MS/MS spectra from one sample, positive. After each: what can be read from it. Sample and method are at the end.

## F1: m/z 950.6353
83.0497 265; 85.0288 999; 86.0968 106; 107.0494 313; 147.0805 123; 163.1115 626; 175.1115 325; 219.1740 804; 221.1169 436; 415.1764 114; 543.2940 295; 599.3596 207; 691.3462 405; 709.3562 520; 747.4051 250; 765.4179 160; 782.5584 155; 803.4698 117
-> Best ion formula, uncertain: C56H88NO11+. Estimated probability 0.55. Retention 9.6 min.
Annotated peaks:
- 83.0497: C5H7O+
- 85.0288: C4H5O2+
- 107.0494: C7H7O+
- 147.0805: C10H11O+
- 163.1115: C11H15O+
- 175.1115: C12H15O+
- 219.1740: C15H23O+
- 221.1169: C13H17O3+
- 415.1764: C23H27O7+
- 599.3596: C35H51O8+
- 782.5584: C47H76NO8+
Chance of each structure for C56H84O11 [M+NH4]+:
- CC(C)(C)c1cc(CCC(=O)OCC(CO)(COC(=O)CCc2cc(C(C)(C)C)c(O)c(C(C)(C)C)c2)COC(=O)C(O)Cc2cc(C(C)(C)C)c(O)c(C(C)(C)C)c2)cc(C(C)(C)C)c1O (in silico), p=0.05
- CC(C)(C)c1cc(CCC(=O)OCC(CO)(COC(=O)CCc2cc(C(C)(C)C)c(O)c(C(C)(C)C)c2)COC(=O)CCc2cc(C(C)(C)C)c(O)c(C(C)(C)CO)c2)cc(C(C)(C)C)c1O (in silico), p=0.04
- CC(C)(C)c1cc(CCC(=O)OCC(CO)(COC(=O)CCc2cc(C(C)(C)C)c(O)c(C(C)(C)C)c2)COC(=O)CCc2cc(C(C)(C)C)c(O)c(C(C)(C)C)c2O)cc(C(C)(C)C)c1O (in silico), p=0.03
- none of these, p=0.88

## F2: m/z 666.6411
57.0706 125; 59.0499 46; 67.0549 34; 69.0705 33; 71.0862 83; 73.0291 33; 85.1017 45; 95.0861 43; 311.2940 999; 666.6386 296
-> Tentatively dimethylbis[2-(octadecanoyloxy)ethyl]azanium, CCCCCCCCCCCCCCCCCC(=O)OCC[N+](C)(C)CCOC(=O)CCCCCCCCCCCCCCCCC or a related isomer (C42H84NO4, [M]+). Likely class: Fatty Acyls. Estimated probability 0.59. Retention 10.2 min.
Annotated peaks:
- 57.0706: C4H9+
- 59.0499: C3H7O+
- 71.0862: C5H11+
- 85.1017: C6H13+
- 95.0861: C7H11+
- 311.2940: C20H39O2+
- 666.6386: C42H84NO4+ (precursor)
Chance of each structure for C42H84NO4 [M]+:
- dimethylbis[2-(octadecanoyloxy)ethyl]azanium, CCCCCCCCCCCCCCCCCC(=O)OCC[N+](C)(C)CCOC(=O)CCCCCCCCCCCCCCCCC, p=0.59
- none of these, p=0.41

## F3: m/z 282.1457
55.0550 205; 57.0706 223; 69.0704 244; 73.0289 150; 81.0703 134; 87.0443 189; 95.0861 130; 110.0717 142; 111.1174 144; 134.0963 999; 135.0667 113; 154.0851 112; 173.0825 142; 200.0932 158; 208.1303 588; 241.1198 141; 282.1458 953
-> Formula candidates: C14H16N7+ (84% of fragment height); C11H25NO5P+ (75% of fragment height). Low-mass fragments fit 173.0825 C9H9N4+, 135.0667 C6H7N4+, 134.0963 C9H12N+, 111.1174 C8H15+, 110.0717 C5H8N3+, 95.0861 C7H11+, 87.0443 C4H7O2+, 81.0703 C6H9+, 73.0289 C3H5O2+, 69.0704 C5H9+, 57.0706 C4H9+, 55.0550 C4H7+. Retention 11.7 min.

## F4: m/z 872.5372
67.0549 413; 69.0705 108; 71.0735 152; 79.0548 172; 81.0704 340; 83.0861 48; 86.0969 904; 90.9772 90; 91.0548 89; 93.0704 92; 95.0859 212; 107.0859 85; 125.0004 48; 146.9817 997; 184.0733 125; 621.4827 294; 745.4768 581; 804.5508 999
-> Low-mass fragments fit 107.0859 C8H11+, 95.0859 C7H11+, 93.0704 C7H9+, 91.0548 C7H7+, 86.0969 C5H12N+, 81.0704 C6H9+, 79.0548 C6H7+, 69.0705 C5H9+, 67.0549 C5H7+. Retention 12.1 min.

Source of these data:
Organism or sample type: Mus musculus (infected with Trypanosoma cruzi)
MS platform: Q Exactive
Material: blood plasma
Extract: methanol (100%)
Treatment: untreated
Method: polar C18, positive mode, Q Exactive
Data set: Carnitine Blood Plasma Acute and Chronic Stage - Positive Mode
